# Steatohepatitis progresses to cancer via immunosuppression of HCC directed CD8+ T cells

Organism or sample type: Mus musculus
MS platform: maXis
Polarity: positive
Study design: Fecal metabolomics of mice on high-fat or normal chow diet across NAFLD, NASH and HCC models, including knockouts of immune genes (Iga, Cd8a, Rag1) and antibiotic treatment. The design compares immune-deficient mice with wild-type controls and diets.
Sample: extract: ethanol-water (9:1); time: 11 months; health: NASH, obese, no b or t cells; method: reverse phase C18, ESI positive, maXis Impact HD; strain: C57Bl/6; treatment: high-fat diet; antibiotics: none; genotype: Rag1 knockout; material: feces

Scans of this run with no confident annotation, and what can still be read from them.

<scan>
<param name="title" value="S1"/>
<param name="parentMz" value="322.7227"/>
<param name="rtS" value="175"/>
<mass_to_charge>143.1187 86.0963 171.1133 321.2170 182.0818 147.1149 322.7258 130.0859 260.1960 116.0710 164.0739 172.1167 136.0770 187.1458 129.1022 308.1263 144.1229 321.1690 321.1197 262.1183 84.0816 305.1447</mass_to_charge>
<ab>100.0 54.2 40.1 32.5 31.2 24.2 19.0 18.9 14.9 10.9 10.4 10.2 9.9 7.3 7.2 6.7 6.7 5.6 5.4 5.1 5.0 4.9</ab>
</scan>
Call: Small ions: 116.0710 C5H10NO2+, 86.0963 C5H12N+.

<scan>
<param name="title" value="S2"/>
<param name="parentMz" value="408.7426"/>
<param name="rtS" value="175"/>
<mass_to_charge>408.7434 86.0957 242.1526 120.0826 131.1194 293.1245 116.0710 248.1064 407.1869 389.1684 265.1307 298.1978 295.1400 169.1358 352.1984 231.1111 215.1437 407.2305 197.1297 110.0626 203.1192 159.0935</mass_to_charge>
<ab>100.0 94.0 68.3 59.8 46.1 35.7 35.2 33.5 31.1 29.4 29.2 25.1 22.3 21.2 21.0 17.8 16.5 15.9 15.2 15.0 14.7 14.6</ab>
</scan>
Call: Small ions: 131.1194 C6H15N2O+, 120.0826 C8H10N+, 116.0710 C5H10NO2+, 86.0957 C5H12N+.

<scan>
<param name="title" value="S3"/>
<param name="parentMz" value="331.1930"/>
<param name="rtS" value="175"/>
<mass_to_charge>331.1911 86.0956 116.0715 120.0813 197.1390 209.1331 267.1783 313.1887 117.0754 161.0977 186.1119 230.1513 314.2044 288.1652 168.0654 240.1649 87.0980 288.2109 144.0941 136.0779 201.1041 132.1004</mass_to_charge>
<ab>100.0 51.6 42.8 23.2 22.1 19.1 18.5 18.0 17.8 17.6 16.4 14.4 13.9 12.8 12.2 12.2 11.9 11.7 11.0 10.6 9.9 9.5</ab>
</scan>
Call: Mass differences fit CH2O2 + H2O to 267.1783. Small ions: 120.0813 C8H10N+, 116.0715 C5H10NO2+, 86.0956 C5H12N+.

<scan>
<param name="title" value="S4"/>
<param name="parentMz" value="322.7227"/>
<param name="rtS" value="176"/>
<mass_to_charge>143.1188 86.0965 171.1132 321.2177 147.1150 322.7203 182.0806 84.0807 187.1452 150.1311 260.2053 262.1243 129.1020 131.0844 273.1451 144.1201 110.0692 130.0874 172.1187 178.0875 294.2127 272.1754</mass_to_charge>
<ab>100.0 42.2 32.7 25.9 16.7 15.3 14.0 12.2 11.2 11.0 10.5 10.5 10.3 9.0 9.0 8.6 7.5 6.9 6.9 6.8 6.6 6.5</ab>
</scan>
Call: Small ions: 86.0965 C5H12N+, 84.0807 C5H10N+.

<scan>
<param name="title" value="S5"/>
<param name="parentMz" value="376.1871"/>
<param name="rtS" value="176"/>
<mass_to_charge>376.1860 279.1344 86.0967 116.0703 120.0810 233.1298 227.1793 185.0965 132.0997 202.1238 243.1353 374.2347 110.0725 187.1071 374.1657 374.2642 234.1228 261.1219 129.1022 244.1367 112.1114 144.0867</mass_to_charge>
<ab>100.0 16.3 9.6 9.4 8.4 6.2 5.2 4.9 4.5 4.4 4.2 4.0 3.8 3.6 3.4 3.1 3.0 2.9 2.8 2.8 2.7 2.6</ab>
<assignment>"C19H26N3O5+ (precursor)" "C14H19N2O4+ (loss of C5H7NO)" "C5H12N+" "C5H10NO2+" "C8H10N+" "C13H17N2O2+" "C17H23+" "C13H13O+" "" "C13H16NO+" "C11H19N2O4+" "" "C5H8N3+" "C8H15N2O3+" "" "" "" "" "C6H13N2O+" "" "C7H14N+" ""</assignment>
</scan>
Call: Likely formula C19H25N3O5 ([M+H]+, ion C19H26N3O5+). A better scan would help confirm this. (p = 0.74)

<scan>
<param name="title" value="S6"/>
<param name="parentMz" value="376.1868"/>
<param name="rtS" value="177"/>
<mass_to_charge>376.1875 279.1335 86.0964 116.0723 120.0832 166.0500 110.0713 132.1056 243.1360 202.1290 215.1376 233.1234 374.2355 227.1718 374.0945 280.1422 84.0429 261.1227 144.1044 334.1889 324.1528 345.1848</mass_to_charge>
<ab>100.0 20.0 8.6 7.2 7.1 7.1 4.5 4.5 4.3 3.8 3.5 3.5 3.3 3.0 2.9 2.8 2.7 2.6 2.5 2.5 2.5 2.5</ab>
<assignment>"C19H26N3O5+ (precursor)" "C14H19N2O4+ (loss of C5H7NO)" "C5H12N+" "C5H10NO2+" "" "C8H8NO3+" "C5H8N3+" "" "C11H19N2O4+" "" "" "" "" "" "" "" "" "C14H17N2O3+" "" "" "" ""</assignment>
</scan>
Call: Likely formula C19H25N3O5 ([M+H]+, ion C19H26N3O5+). A better scan would help confirm this. (p = 0.72)

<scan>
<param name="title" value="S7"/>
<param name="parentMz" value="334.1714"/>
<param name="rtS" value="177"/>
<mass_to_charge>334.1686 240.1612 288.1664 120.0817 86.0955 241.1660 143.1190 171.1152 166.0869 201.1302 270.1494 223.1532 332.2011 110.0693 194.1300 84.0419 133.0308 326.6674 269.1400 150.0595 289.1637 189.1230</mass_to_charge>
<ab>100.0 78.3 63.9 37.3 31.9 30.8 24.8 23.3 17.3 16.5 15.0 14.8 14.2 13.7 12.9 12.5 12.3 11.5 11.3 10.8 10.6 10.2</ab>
<assignment>"C15H28NO5S+ (precursor)" "C13H22NO3+ (loss of C2H6O2S)" "C14H26NO3S+ (loss of CH2O2)" "C8H10N+" "C5H12N+" "" "" "" "C9H12NO2+" "C11H21OS+" "" "" "" "" "" "" "" "" "C14H21O5+ (loss of CH7NS)" "C5H12NO2S+" "" ""</assignment>
</scan>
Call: Likely formula C15H27NO5S ([M+H]+, ion C15H28NO5S+). A better scan would help confirm this. (p = 0.74).
Ranked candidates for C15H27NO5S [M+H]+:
- 0.12 CSCCC(NC(=O)CCCCCCCCC(=O)O)C(=O)O (in silico)
- 0.88 something else

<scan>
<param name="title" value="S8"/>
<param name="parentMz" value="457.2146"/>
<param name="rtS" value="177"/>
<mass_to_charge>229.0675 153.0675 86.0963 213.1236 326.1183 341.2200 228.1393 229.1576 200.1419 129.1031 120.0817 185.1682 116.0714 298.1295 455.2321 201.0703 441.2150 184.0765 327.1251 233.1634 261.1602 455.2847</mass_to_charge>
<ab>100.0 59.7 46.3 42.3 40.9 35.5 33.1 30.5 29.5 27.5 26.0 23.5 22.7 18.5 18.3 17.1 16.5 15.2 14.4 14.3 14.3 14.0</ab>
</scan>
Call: Small ions: 120.0817 C8H10N+, 116.0714 C5H10NO2+, 86.0963 C5H12N+.

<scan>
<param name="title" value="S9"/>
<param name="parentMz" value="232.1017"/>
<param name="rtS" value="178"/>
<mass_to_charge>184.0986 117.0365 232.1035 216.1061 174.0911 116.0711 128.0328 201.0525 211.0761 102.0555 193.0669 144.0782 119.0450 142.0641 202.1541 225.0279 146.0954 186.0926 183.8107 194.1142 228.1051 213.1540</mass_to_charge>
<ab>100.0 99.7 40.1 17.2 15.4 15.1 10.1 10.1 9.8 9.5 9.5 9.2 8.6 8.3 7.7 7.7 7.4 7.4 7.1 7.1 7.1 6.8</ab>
<assignment>"C9H14NO3+ (loss of CH4S)" "C5H9OS+" "C10H18NO3S+ (precursor)" "" "" "C5H10NO2+" "" "" "" "C4H8NO2+" "" "" "" "" "" "" "" "" "" "" "" ""</assignment>
</scan>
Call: Tentative composition C10H18NO3S+. (p = 0.59)

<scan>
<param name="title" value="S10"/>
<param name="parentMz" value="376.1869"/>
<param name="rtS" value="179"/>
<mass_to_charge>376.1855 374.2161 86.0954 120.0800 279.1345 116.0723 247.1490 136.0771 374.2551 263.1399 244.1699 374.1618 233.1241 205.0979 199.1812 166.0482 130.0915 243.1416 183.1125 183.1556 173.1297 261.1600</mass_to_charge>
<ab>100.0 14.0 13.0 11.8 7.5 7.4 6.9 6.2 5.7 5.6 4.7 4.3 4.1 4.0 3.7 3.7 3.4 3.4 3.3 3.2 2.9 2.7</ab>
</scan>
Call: Tentative composition C19H26N3O5+. A better scan would help confirm this.

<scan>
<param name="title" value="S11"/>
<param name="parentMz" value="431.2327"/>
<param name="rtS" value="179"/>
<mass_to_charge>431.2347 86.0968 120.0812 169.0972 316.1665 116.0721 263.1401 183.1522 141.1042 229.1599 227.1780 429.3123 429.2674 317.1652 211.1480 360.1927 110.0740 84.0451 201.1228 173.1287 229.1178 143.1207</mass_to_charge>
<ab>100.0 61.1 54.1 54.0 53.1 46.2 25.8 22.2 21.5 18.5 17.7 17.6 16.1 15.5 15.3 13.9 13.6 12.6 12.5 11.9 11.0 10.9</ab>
<assignment>"C22H31N4O5+ (precursor)" "C5H12N+" "C8H10N+" "C8H13N2O2+" "C17H22N3O3+" "C5H10NO2+" "C14H19N2O3+" "" "C7H13N2O+" "C16H21O+" "C12H23N2O2+" "" "" "C21H21N2O+" "C16H19+" "C19H26N3O4+ (loss of C3H5NO)" "" "C4H6NO+" "C9H17N2O3+" "C8H17N2O2+" "C10H17N2O4+" ""</assignment>
</scan>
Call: Likely formula C22H30N4O5 ([M+H]+, ion C22H31N4O5+). Class: Polypeptides. A better scan would help confirm this. (p = 0.83).
Ranked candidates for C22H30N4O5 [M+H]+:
- 0.07 CC(N)C(=O)N1CCCC1C(=O)NC(Cc1ccccc1)C(=O)N1CCCC1C(=O)O (in silico)
- 0.03 CC(NC(=O)C1CCCN1)C(=O)NC(Cc1ccccc1)C(=O)N1CCCC1C(=O)O (in silico)
- 0.90 something else

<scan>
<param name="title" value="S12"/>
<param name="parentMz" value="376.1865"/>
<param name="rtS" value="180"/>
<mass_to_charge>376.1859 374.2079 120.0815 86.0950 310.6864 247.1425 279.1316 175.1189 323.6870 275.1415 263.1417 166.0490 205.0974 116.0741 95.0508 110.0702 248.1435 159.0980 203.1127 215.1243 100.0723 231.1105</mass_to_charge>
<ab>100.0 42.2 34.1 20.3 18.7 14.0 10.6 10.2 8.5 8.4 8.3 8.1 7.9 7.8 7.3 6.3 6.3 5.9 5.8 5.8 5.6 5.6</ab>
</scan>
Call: Tentative composition C19H26N3O5+. A better scan would help confirm this.

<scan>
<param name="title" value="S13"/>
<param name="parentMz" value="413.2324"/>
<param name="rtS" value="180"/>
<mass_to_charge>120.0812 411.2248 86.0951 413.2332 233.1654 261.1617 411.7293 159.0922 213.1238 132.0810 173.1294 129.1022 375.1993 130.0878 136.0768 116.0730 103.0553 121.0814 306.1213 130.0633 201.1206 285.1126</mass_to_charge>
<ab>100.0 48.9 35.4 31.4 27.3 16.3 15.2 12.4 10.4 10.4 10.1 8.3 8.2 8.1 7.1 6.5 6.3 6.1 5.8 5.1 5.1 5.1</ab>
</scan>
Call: Small ions: 132.0810 C9H10N+, 130.0878 C6H12NO2+, 120.0812 C8H10N+, 103.0553 C8H7+.

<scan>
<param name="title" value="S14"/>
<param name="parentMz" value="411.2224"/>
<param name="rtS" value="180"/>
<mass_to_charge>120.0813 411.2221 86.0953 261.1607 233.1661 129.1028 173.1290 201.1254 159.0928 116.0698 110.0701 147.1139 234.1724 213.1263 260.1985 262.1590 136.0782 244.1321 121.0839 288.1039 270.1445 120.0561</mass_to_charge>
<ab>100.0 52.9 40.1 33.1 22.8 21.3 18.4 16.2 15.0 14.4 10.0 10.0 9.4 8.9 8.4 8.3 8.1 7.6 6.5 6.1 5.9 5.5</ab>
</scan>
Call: Small ions: 120.0813 C8H10N+, 116.0698 C5H10NO2+.

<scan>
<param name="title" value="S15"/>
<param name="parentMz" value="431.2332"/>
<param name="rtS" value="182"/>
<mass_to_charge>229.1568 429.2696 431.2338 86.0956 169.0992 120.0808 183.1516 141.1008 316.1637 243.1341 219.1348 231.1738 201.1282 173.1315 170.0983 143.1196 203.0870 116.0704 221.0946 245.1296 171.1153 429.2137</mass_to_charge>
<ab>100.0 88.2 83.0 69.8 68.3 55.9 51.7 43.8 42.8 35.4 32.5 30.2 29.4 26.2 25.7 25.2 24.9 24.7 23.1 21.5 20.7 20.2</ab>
<assignment>"C11H21N2O3+" "" "C22H31N4O5+ (precursor)" "C5H12N+" "C8H13N2O2+" "C8H10N+" "" "" "" "C11H19N2O4+" "C9H19N2O4+" "" "C14H17O+" "" "C12H12N+" "C7H15N2O+" "C16H11+" "C5H10NO2+" "C11H13N2O3+" "C14H17N2O2+" "" ""</assignment>
</scan>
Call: Likely formula C22H30N4O5 ([M+H]+, ion C22H31N4O5+). A better scan would help confirm this. (p = 0.78).
Ranked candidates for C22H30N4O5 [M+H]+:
- 0.07 CC(N)C(=O)N1CCCC1C(=O)NC(Cc1ccccc1)C(=O)N1CCCC1C(=O)O (in silico)
- 0.03 CC(NC(=O)C1CCCN1)C(=O)NC(Cc1ccccc1)C(=O)N1CCCC1C(=O)O (in silico)
- 0.90 something else
